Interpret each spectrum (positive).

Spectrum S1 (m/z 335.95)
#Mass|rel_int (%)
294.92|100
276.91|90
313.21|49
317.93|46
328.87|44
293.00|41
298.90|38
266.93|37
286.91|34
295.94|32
Reads as inorganic or metal-containing ion. Observed at 48.6 min.

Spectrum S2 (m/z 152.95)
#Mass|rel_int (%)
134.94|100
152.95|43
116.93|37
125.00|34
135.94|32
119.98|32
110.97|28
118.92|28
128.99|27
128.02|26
Reads as inorganic or metal-containing ion. Observed at 48.7 min.

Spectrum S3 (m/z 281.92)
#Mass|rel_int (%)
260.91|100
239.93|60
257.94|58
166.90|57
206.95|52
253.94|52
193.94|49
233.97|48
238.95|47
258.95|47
Reads as inorganic or metal-containing ion. Observed at 49.0 min.

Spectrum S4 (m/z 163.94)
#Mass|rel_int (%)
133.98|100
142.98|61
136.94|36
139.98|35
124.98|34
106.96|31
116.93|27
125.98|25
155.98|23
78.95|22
Reads as inorganic or metal-containing ion. Observed at 49.0 min.

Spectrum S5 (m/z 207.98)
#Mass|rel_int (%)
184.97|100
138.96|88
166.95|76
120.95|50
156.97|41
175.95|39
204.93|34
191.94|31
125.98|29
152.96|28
Reads as inorganic or metal-containing ion. Observed at 49.0 min.

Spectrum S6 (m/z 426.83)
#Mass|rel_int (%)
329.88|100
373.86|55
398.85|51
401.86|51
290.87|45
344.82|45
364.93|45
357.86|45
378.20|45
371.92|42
Reads as inorganic or metal-containing ion. Observed at 49.1 min.

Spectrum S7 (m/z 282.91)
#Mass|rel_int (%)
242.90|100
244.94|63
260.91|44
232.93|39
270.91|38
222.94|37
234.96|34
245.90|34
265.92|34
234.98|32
Reads as inorganic or metal-containing ion. Observed at 49.2 min.

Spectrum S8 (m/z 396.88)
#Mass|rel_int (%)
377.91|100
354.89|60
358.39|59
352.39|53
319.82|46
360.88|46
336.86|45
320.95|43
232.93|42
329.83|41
Reads as inorganic or metal-containing ion. Observed at 49.4 min.

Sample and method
Organism or sample type: Mus musculus
Instrument: maXis
Material: serum
Dataset: Autism MIA mouse model 20140808
